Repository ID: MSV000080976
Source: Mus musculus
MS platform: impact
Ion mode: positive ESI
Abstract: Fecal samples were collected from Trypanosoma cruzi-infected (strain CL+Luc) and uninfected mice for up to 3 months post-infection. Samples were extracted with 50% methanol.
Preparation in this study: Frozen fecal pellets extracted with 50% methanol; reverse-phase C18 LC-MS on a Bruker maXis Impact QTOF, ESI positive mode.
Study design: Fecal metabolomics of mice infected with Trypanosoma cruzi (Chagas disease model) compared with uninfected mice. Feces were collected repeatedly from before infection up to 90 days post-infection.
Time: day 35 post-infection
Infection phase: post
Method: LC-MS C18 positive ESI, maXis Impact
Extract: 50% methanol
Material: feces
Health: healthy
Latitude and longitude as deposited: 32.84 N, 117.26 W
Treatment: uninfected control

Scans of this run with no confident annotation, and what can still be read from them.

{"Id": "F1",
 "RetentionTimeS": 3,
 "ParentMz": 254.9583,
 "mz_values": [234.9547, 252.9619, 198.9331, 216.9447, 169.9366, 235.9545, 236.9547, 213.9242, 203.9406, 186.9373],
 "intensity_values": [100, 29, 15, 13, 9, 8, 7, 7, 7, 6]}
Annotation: Likely inorganic or metal-containing ion.

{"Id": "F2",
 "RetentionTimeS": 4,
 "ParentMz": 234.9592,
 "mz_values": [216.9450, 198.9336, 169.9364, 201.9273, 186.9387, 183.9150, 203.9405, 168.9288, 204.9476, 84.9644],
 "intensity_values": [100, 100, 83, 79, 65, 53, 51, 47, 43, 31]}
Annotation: Likely inorganic or metal-containing ion.

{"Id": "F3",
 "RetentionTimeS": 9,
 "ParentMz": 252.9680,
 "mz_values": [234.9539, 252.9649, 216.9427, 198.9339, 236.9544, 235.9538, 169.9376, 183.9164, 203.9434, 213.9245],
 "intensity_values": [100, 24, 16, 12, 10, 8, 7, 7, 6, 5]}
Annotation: Likely inorganic or metal-containing ion.

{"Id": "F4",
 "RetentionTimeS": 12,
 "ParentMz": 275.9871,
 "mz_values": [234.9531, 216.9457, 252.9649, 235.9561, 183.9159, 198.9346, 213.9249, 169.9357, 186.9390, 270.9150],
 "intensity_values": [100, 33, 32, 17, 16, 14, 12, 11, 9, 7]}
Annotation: Likely inorganic or metal-containing ion.

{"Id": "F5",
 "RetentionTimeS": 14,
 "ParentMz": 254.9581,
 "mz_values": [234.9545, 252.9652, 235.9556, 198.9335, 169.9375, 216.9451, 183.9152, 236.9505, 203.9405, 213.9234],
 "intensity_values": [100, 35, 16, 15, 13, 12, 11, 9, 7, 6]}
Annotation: Likely inorganic or metal-containing ion.

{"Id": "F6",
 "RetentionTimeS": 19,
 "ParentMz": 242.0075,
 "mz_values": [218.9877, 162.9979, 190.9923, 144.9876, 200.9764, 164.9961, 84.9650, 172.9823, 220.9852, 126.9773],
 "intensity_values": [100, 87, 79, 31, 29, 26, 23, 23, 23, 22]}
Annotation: Likely inorganic or metal-containing ion.

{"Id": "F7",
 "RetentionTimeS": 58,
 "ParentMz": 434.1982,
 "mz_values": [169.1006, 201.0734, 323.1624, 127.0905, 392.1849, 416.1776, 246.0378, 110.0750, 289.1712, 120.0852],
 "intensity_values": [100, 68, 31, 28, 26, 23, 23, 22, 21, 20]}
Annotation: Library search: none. No formula scored well.

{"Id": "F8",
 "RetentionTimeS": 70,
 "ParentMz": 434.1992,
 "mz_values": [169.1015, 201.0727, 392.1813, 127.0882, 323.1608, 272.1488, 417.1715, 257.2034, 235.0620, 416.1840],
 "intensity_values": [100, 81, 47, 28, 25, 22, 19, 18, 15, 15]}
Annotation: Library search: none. No formula scored well. Mass differences fit NH3 to 417.1715, C6H10O5 to 272.1488.

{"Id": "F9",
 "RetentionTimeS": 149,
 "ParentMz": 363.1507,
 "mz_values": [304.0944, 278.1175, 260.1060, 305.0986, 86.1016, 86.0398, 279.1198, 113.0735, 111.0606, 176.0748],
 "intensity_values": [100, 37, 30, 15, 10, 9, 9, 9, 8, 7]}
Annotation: Best ion formula, uncertain: C16H24N2NaO6+. This ion alone may not settle the call.

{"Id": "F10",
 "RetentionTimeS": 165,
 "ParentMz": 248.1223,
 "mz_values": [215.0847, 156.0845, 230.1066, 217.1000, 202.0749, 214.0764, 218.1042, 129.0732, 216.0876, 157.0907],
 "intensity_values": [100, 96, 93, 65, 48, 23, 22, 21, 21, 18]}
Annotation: Likely metal adduct ion.

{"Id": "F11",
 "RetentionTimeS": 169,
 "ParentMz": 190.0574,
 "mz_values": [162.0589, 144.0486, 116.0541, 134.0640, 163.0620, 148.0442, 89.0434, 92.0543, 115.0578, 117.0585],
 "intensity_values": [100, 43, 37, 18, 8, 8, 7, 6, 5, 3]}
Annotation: Probably not a sample metabolite as such: aluminium adduct ion, AlC10H11O2+.

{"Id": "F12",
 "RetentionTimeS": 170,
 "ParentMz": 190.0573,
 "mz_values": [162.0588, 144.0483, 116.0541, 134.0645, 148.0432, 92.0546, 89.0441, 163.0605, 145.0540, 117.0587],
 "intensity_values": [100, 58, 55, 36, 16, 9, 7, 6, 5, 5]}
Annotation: Probably not a sample metabolite as such: aluminium adduct ion, AlC10H11O2+.

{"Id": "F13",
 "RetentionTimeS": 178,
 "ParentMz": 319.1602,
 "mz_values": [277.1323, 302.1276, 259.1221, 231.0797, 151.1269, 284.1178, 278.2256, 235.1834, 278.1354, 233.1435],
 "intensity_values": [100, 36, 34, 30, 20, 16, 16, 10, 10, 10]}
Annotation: Likely metal adduct ion.

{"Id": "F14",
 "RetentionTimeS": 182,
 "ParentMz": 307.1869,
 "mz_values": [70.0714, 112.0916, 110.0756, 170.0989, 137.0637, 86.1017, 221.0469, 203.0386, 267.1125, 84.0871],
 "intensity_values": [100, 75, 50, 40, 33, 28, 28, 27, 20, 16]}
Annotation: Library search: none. No formula scored well.

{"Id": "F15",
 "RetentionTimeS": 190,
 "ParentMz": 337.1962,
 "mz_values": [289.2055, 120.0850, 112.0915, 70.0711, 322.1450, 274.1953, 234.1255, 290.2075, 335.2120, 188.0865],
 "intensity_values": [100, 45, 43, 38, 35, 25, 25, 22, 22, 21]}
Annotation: Probably not a sample metabolite as such: calcium adduct ion, CaC14H35NO3S+.

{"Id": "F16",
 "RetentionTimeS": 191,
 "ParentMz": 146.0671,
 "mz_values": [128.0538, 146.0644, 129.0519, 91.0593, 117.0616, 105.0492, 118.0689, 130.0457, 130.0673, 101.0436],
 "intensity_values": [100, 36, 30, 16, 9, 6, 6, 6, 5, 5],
 "label": ["C6H10NS+ loss of H2O", "precursor", "", "C4H11S+ loss of C2HNO", "", "", "C5H12NS+ loss of CO", "", "", "C5H9S+ loss of CH3NO"]}
Annotation: Ion C6H12NOS+, likely [M+H]+ of C6H11NOS; structure open.

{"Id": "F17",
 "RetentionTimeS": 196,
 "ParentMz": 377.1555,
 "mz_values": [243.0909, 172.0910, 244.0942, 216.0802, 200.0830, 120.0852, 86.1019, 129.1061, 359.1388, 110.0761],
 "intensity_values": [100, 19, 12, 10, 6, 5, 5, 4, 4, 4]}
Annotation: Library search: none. Tentative formulas, best first: C19H25N2O4S+ (74% of fragment height).

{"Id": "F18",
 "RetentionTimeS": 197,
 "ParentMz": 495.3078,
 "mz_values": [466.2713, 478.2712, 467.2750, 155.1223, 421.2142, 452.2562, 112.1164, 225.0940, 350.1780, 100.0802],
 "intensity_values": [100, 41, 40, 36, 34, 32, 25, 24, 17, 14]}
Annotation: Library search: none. Tentative formulas, best first: C26H43N2O7+ (69% of fragment height).

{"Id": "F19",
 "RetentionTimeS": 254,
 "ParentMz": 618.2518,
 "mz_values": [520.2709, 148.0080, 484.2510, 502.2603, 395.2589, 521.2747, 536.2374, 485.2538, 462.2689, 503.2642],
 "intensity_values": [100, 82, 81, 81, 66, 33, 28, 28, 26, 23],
 "label": ["", "C4H6NO3S+", "", "", "", "", "", "", "", ""]}
Annotation: Best ion formula, uncertain: C26H46NNaO10PS+.
Possible structures for C26H46NO10PS [M+Na]+ (probability): 0.15 CC(CCC(=O)NCCS(=O)(=O)O)C1CCC2C3C(O)CC4CC(OP(=O)(O)O)CCC4(C)C3CC(O)C12C; 0.85 other

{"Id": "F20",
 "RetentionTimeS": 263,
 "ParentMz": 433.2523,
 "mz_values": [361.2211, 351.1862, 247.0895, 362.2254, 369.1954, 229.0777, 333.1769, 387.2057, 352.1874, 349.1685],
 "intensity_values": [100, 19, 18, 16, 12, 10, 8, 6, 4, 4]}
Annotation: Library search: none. Tentative formulas, best first: C27H33N2O3+ (81% of fragment height).

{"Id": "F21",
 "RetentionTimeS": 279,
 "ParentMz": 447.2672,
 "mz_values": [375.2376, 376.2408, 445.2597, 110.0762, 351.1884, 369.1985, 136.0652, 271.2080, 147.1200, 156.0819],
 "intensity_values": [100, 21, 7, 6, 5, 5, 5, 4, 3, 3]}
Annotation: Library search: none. Tentative formulas, best first: C28H35N2O3+ (63% of fragment height).

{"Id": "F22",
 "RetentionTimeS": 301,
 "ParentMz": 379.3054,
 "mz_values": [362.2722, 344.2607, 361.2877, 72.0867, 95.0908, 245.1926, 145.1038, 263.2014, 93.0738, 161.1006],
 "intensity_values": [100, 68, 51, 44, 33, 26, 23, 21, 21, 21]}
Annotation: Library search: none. No formula scored well.

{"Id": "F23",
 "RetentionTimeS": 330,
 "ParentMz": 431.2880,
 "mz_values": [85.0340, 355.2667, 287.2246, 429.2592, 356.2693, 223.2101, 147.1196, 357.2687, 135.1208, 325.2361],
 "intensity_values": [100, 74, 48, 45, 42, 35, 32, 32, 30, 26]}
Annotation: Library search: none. No formula scored well.

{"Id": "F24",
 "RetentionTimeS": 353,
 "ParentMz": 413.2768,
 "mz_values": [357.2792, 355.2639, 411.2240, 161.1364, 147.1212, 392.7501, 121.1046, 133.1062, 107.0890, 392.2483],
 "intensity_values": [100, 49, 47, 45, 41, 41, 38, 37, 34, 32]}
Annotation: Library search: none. No formula scored well.

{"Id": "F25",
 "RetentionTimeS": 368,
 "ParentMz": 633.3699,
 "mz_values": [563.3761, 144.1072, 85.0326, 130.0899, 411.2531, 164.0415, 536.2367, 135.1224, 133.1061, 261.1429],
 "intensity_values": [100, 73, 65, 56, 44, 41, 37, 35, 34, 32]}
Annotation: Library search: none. No formula scored well.

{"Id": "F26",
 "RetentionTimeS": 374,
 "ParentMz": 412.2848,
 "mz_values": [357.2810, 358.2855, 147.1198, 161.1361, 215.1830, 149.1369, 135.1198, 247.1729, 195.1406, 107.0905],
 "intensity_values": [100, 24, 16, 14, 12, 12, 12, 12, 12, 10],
 "label": ["C24H37O2+ loss of C2HNO", "", "", "", "", "", "", "C16H23O2+", "C12H19O2+", ""]}
Annotation: Best ion formula, uncertain: C26H38NO3+. The call may need more than this one scan.

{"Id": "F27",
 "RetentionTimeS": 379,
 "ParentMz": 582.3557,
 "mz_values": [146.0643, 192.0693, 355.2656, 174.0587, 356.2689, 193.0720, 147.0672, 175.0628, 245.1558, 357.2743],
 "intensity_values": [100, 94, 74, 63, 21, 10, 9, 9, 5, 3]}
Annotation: Best ion formula, uncertain: C30H50N3O6S+. What was isolated is the M+2 isotope of that ion.

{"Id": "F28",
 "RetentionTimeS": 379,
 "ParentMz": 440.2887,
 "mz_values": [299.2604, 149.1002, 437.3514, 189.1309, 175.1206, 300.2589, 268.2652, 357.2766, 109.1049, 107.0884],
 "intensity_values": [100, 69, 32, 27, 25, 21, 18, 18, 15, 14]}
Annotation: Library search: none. No formula scored well.

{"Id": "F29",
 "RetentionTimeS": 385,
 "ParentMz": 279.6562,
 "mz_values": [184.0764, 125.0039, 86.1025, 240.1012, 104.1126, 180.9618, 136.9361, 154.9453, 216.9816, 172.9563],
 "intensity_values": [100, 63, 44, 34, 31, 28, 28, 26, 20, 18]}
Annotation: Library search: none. No formula scored well.

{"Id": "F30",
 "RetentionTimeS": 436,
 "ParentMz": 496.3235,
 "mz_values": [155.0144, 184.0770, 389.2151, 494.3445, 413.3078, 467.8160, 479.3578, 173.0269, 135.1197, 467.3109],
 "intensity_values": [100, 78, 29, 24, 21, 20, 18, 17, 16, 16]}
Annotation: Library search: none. Tentative formulas, best first: C26H46N3O4S+ (68% of fragment height).

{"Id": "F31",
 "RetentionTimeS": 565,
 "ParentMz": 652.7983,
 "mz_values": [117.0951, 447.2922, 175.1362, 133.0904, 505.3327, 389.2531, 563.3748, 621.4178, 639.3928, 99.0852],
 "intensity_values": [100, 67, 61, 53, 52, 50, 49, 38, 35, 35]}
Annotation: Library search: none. No formula scored well.

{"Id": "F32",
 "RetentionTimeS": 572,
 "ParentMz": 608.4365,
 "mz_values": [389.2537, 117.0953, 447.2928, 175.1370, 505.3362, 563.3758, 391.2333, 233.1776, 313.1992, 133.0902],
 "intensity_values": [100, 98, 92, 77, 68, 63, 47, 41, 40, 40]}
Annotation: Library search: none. No formula scored well. Mass differences fit C2H7N to 563.3758.

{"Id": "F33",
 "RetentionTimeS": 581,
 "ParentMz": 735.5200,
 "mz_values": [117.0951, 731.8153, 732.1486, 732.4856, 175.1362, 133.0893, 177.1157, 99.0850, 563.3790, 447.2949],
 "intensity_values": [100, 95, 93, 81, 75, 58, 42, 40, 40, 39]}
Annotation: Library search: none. No formula scored well.

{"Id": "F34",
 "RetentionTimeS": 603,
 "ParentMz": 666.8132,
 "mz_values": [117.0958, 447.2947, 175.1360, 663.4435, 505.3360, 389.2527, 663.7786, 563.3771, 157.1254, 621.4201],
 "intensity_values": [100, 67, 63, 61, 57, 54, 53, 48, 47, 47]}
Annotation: Likely inorganic or metal-containing ion. This scan alone may not settle the call.

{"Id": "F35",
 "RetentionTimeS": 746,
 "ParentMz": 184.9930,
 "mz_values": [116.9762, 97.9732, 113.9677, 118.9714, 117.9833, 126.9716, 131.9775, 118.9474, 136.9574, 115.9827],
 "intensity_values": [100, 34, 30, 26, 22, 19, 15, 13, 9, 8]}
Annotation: Likely inorganic or metal-containing ion.
